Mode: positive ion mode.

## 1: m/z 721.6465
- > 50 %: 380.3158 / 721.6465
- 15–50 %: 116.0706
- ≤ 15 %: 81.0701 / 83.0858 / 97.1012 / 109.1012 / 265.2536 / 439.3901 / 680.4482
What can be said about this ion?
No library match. Formula candidates: C44H85N2O5+, score 0.17. By mass alone: 116.0706 C5H10NO2+, 97.1012 C7H13+, 83.0858 C6H11+. RT 586 s.

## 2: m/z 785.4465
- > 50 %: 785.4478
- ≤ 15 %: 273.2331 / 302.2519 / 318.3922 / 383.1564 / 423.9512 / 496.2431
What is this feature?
Likely formula C43H62N4O8 ([M+Na]+, ion C43H62N4NaO8+). This ion alone may not settle the call. RT 451 s.

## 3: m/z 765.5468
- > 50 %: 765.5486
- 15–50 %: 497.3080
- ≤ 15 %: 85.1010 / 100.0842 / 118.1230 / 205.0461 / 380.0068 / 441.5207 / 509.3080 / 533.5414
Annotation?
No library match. Formula: undetermined. By mass alone: 118.1230 C6H16NO+, 85.1010 C6H13+. RT 690 s.

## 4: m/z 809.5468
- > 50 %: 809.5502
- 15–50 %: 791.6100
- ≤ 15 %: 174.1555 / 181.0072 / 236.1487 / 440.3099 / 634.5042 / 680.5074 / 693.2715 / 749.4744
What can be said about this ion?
Best ion formula, uncertain: C44H83KO8P+. This ion alone may not settle the call. RT 548 s.

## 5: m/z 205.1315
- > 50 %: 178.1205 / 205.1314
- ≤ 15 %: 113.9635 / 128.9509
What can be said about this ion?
Composition C10H18N2NaO+; not identified further. A better scan would help confirm this. RT 179 s.

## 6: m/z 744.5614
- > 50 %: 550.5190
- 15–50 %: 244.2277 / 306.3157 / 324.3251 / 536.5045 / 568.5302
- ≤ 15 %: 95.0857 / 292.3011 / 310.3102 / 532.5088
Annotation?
Main product ions: 568.5302 C35H70NO4+, 550.5190 C35H68NO3+, 536.5045 C34H66NO3+, 324.3251 C21H42NO+, 306.3157 C21H40N+, 244.2277 C14H30NO2+. Likely formula C41H77NO10 ([M+H]+, ion C41H78NO10+). RT 556 s.
Candidates, with the chance of each: CCCCCCC=CCCCCCCCCCC(O)C(COC1OC(C(=O)O)C(O)C(O)C1O)NC(=O)C(O)CCCCCCCCCCCCC as [M+H]+, p=0.09; CCCCCCCCCCCCCCCCC(O)C(O)C(COC1OC(C(=O)O)C(O)C(O)C1O)NC(=O)C(O)CCCCCCCCCCCCC as [M+H-H2O]+ (in silico), p=0.09; CCCCCCCCCCCCC(O)C(=O)NC(COC1OC(C(=O)O)C(O)C(O)C1O)C(O)CCCCCCCCCC1CC1CCCCCC as [M+H]+, p=0.09; other, p=0.73

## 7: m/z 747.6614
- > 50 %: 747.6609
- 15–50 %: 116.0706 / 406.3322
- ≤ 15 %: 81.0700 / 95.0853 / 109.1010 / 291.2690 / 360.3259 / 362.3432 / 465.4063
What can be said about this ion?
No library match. Formula candidates: C46H87N2O5+, score 0.44. By mass alone: 116.0706 C5H10NO2+, 109.1010 C8H13+, 81.0700 C6H9+. RT 456 s.

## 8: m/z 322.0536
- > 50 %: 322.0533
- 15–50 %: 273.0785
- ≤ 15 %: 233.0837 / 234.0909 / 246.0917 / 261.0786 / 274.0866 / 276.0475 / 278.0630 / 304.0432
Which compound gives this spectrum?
Fragments: 304.0432 C18H10NO2S+, 278.0630 C17H12NOS+, 276.0475 C17H10NOS+. Likely formula C18H11NO3S ([M+H]+, ion C18H12NO3S+). RT 261 s.

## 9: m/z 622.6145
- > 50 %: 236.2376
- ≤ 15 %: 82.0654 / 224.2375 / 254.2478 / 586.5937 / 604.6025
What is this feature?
Main product ions: 254.2478 C16H32NO+, 236.2376 C16H30N+. Probably Cer 40:1;O2, C40H79NO3, as [M+H]+. RT 653 s.

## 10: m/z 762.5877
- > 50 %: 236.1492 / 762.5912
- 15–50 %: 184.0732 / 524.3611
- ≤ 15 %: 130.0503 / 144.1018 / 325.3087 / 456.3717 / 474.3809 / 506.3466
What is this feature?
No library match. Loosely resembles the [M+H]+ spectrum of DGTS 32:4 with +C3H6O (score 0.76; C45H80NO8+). Formula: undetermined. By mass alone: 130.0503 C5H8NO3+. RT 554 s.

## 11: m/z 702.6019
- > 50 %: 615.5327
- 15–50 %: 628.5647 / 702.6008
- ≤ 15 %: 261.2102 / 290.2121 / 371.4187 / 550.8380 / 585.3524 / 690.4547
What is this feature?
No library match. Formula candidates: C44H80NO5+, score 0.71. If right, neutral C44H76O5, [M+NH4]+. If C44H80NO5+: fragment formulas: 628.5647 C41H74NO3+, 615.5327 C40H71O4+. RT 655 s.

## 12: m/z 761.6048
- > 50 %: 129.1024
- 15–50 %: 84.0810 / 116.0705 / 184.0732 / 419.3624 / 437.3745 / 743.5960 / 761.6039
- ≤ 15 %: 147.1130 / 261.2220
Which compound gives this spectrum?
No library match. Formula: undetermined. Precursor loses H2O to 743.5960. By mass alone: 129.1024 C6H13N2O+, 116.0705 C5H10NO2+, 84.0810 C5H10N+. Commonly read as 84.0810 (lysine or pipecolate immonium), though other structures fit. RT 491 s.

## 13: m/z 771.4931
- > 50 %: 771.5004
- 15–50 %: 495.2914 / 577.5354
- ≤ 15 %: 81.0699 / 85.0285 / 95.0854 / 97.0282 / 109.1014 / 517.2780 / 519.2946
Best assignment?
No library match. Formula: undetermined. By mass alone: 95.0854 C7H11+, 85.0285 C4H5O2+, 81.0699 C6H9+. RT 584 s.

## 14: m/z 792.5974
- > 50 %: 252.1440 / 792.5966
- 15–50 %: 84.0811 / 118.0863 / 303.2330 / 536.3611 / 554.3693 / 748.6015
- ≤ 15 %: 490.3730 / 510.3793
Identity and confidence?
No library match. Formula: undetermined. By mass alone: 118.0863 C5H12NO2+, 84.0811 C5H10N+. Commonly read as 84.0811 (lysine or pipecolate immonium), though other structures fit. RT 560 s.

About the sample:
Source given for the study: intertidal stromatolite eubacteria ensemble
Acquired on: Q Exactive
Preparation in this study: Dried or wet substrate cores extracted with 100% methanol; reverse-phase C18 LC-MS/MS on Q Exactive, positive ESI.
Material: stromatolite substrate core
Extract: methanol (100%)
Core depth: bottom
Method: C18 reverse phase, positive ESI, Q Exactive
Setting: Inflow of pool
Time: day 1
Title: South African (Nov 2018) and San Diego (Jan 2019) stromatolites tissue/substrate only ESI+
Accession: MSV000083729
